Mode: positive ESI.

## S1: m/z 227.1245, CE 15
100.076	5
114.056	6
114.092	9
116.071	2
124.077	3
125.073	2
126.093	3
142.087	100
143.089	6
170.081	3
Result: No confident match or formula. The spectrum may be mixed. Retention 0.8 min.

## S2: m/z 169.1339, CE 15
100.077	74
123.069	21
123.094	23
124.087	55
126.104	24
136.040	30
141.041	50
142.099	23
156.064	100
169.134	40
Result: Tentative composition C9H17N2O+. This scan alone may not settle the call. Much of the strong signal is not assigned to this ion. The spectrum may be mixed. Retention 1.2 min.

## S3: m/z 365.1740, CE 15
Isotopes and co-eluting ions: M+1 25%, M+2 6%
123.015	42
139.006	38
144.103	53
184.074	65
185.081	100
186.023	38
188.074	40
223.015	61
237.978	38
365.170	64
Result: Candidate ion formulas, none certain: C15H29N2O6S+ (score 0.09, explains 69%). Retention 1.2 min.

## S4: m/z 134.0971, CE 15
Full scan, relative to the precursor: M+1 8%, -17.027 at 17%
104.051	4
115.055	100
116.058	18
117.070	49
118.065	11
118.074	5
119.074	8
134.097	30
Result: Likely formula C9H11N ([M+H]+, ion C9H12N+). Much of the strong signal is not assigned to this ion. Retention 1.9 min.

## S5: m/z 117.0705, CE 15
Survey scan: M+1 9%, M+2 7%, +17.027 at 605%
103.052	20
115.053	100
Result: Tentative composition C9H9+. Retention 2.0 min.

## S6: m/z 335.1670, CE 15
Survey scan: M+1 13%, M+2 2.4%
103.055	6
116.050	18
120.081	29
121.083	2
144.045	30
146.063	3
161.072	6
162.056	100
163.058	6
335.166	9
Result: Low-mass fragments fit 120.081 C8H10N+, 116.050 C8H6N+, 103.055 C8H7+. Retention 2.0 min.

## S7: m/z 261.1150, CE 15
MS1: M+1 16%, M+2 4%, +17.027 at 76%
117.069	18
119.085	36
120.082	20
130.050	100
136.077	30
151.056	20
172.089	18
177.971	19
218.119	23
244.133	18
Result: Low-mass fragments fit 120.082 C8H10N+, 119.085 C9H11+. Retention 2.5 min.

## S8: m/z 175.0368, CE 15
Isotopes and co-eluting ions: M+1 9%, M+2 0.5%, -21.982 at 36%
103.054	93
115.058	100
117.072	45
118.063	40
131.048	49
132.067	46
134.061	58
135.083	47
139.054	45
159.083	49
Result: Ion formula C8H8NaO3+; adduct and structure open. This ion alone may not settle the call. Much of the strong signal is not assigned to this ion. Retention 2.6 min.

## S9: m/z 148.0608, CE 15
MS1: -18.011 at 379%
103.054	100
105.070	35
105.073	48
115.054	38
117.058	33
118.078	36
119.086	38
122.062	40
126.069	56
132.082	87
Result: Tentative composition C5H10NO4+. This ion alone may not settle the call. Much of the strong signal is not assigned to this ion. Retention 2.8 min.

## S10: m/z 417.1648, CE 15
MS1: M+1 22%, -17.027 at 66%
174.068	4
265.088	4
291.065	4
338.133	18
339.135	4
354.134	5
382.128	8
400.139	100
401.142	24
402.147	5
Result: Losses from the precursor: NH3 to 400.139. Candidate ion formulas, none certain: C19H24F3N2O5+ (score 0.16, explains 89%); C19H26N2NaO7+ (score 0.10, explains 89%). Retention 2.8 min.

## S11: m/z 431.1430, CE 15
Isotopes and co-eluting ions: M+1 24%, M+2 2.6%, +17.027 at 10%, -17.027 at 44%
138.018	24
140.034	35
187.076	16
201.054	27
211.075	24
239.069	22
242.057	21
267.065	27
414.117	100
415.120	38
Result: Likely calcium adduct ion: CaC17H29NO9+. (p = 0.54). Retention 3.3 min.

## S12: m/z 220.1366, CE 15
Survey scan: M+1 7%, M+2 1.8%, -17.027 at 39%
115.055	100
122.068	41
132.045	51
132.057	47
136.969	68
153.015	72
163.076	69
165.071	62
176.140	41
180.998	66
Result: Unknown. Retention 3.5 min.

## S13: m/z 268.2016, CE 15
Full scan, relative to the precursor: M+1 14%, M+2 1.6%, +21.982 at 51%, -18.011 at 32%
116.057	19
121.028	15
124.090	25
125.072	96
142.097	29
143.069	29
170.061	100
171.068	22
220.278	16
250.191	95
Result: Losses from the precursor: H2O to 250.191. Low-mass fragments fit 125.072 C6H9N2O+. Retention 3.6 min.

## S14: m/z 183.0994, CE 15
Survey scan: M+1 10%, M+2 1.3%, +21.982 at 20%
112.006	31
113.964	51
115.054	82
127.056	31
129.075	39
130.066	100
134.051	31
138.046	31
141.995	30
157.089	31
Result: No confident match or formula. Retention 3.7 min.

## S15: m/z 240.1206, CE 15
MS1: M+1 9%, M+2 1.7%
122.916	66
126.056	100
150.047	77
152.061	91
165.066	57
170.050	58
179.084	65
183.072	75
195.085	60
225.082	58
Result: No annotation. Retention 3.7 min.

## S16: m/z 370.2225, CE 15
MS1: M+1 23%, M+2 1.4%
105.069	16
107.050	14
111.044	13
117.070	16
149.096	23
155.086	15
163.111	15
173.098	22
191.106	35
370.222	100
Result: Low-mass fragments fit 155.086 C12H11+, 117.070 C9H9+, 107.050 C7H7O+. Retention 3.9 min.

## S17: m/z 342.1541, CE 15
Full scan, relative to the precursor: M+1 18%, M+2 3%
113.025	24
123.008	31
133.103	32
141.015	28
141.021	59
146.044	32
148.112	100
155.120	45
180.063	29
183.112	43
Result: Low-mass fragments fit 148.112 C10H14N+, 133.103 C10H13+. Retention 4.1 min.

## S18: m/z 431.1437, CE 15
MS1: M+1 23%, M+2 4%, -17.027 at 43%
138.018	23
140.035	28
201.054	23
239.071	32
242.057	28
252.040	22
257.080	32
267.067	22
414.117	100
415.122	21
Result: Likely calcium adduct ion: CaC17H29NO9+. (p = 0.54). Retention 4.2 min.

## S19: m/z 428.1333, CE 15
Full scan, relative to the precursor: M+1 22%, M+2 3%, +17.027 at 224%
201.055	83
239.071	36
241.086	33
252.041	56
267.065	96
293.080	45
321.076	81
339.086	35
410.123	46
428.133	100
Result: Tentative composition C22H22NO8+. (p = 0.74). Retention 4.3 min.
Ranked candidates for C22H21NO8 [M+H]+: 0.16 COc1ccc(C=C2Oc3cc(OCC(=O)NC(C(=O)O)C(C)O)ccc3C2=O)cc1; 0.07 COc1cccc(C=C2Oc3cc(OCC(=O)NC(C(=O)O)C(C)O)ccc3C2=O)c1; 0.77 something else
Annotated peaks: m/z 201.055 C12H9O3+; m/z 239.071 C15H11O3+ (loss of C7H11NO5); m/z 241.086 C15H13O3+ (loss of C7H9NO5); m/z 267.065 C16H11O4+ (loss of C6H11NO4); m/z 293.080 C18H13O4+ (loss of C4H9NO4); m/z 321.076 C19H13O5+ (loss of C3H9NO3); m/z 339.086 C19H15O6+ (loss of C3H7NO2); m/z 410.123 C22H20NO7+ (loss of H2O); m/z 428.133 C22H22NO8+ (precursor)

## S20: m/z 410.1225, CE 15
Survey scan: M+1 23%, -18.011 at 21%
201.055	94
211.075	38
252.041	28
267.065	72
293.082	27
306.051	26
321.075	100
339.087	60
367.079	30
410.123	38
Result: Tentative composition C22H20NO7+. This ion alone may not settle the call. (p = 0.73). Retention 4.3 min.
Annotated peaks: m/z 201.055 C12H9O3+; m/z 211.075 C14H11O2+ (loss of C8H9NO5); m/z 267.065 C16H11O4+ (loss of C6H9NO3); m/z 293.082 C18H13O4+ (loss of C4H7NO3); m/z 321.075 C19H13O5+ (loss of C3H7NO2); m/z 339.087 C19H15O6+ (loss of C3H5NO); m/z 367.079 C20H15O7+ (loss of C2H5N); m/z 410.123 C22H20NO7+ (precursor)

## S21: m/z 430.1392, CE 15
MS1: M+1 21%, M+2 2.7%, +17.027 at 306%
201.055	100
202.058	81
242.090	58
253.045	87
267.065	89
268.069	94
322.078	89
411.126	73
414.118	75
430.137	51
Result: No annotation. Retention 4.3 min.

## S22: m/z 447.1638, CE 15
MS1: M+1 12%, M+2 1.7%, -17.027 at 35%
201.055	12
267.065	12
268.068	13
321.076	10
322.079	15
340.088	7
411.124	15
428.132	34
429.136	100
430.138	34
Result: Reads as metal adduct ion. (p = 0.53). Retention 4.4 min.

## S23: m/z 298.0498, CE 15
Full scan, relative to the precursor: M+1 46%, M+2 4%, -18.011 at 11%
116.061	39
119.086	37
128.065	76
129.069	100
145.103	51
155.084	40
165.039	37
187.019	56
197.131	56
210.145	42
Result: Low-mass fragments fit 119.086 C9H11+. Retention 5.0 min.

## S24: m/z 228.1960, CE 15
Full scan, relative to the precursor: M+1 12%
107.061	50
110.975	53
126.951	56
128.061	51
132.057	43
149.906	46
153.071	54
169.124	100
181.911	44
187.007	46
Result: Tentative composition C13H26NO2+. Much of the strong signal is not assigned to this ion. Retention 5.2 min.

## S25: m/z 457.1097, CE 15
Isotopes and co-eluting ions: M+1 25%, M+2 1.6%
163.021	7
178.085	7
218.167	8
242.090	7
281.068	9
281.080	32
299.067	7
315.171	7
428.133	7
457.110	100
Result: Losses from the precursor: C6H8O6 to 281.080. Retention 5.6 min.

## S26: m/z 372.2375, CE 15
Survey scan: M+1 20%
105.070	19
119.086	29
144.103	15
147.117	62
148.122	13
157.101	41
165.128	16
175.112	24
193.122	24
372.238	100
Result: Likely formula C19H33NO6 ([M+H]+, ion C19H34NO6+). Likely class: Fatty Acyls. (p = 0.88). Retention 6.0 min.
Annotated peaks: m/z 105.070 C8H9+; m/z 119.086 C9H11+; m/z 144.103 C7H14NO2+; m/z 147.117 C11H15+; m/z 157.101 C12H13+; m/z 165.128 C11H17O+; m/z 175.112 C12H15O+ (loss of C7H19NO5); m/z 193.122 C12H17O2+ (loss of C7H17NO4); m/z 372.238 C19H34NO6+ (precursor)

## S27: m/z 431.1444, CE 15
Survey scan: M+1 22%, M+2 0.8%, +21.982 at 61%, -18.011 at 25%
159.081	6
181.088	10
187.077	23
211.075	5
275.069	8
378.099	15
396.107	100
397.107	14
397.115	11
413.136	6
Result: Losses from the precursor: H2O + NH3 to 396.107. Candidate ion formulas, none certain: C21H23N2O8+ (score 0.60, explains 96%). Top candidate: [M+H]+ of C21H22N2O8. Assuming C21H23N2O8+: main product ions: 413.136 C21H21N2O7+, 397.107 C20H17N2O7+, 396.107 C21H18NO7+, 378.099 C21H16NO6+, 211.075 C14H11O2+, 187.077 C12H11O2+, 159.081 C11H11O+. Retention 6.3 min.

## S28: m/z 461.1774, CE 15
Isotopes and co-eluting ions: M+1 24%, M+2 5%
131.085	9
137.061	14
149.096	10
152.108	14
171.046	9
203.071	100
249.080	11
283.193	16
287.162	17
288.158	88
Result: Unassigned. Retention 6.4 min.

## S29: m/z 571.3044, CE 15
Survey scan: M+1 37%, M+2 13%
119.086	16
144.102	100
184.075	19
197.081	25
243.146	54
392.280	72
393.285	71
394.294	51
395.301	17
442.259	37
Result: Losses from the precursor: C5H7NO3 to 442.259. Low-mass fragments fit 119.086 C9H11+. Retention 6.8 min.

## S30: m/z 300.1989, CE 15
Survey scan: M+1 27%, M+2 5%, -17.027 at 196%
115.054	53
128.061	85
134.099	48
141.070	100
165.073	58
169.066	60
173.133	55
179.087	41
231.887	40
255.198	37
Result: Low-mass fragments fit 173.133 C13H17+, 141.070 C11H9+. Retention 7.2 min.

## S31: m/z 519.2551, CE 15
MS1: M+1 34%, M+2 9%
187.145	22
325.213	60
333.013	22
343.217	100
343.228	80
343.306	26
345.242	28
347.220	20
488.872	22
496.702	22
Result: Ion formula C26H40NaO9+; adduct and structure open. This scan alone may not settle the call. Much of the strong signal is not assigned to this ion. Retention 7.5 min.

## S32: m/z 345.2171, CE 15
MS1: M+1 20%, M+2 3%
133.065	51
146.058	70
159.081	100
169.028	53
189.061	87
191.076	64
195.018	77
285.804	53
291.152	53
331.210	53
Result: Tentative composition C20H29N2O3+. Much of the strong signal is not assigned to this ion. Retention 7.6 min.

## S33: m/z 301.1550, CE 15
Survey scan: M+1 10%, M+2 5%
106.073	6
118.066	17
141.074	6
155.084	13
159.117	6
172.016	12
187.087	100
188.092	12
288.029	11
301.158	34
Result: Low-mass fragments fit 159.117 C12H15+, 118.066 C8H8N+. Retention 7.7 min.

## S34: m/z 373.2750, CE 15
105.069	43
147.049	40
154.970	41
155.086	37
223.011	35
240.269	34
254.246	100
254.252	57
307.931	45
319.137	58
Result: Ion formula C24H37O3+; adduct and structure open. This scan alone may not settle the call. Much of the strong signal is not assigned to this ion. The spectrum may be mixed. Retention 7.8 min.

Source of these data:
Mass spectrometer: Waters SYNAPT G2-S
